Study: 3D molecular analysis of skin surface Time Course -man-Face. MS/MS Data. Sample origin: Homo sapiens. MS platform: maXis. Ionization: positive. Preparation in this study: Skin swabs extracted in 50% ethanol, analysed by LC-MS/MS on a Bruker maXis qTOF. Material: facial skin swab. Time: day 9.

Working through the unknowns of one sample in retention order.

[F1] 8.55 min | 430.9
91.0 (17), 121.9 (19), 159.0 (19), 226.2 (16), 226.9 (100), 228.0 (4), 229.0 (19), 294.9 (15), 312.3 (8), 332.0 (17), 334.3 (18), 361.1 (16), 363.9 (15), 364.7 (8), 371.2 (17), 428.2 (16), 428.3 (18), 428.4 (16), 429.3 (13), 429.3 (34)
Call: Likely inorganic or metal-containing ion. A better scan would help confirm this. Estimated probability 0.67.

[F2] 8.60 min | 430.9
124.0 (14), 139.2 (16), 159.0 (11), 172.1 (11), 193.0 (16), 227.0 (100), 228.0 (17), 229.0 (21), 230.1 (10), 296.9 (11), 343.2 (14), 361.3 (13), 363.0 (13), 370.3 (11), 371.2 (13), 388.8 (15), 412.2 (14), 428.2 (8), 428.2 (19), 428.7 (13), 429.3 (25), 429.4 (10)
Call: Likely inorganic or metal-containing ion. A better scan would help confirm this. Estimated probability 0.57.

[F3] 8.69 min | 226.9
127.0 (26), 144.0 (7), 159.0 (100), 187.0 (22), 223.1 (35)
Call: Likely inorganic or metal-containing ion. Estimated probability 0.65.

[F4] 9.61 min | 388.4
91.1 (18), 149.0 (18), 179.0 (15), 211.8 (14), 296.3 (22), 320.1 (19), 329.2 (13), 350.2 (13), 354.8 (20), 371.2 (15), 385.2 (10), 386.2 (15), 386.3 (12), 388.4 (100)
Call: Likely N-Benzyldimethylstearyl ammonium, CCCCCCCCCCCCCCCCCC[N+](C)(C)Cc1ccccc1 or a close isomer (C27H50N, [M]+).
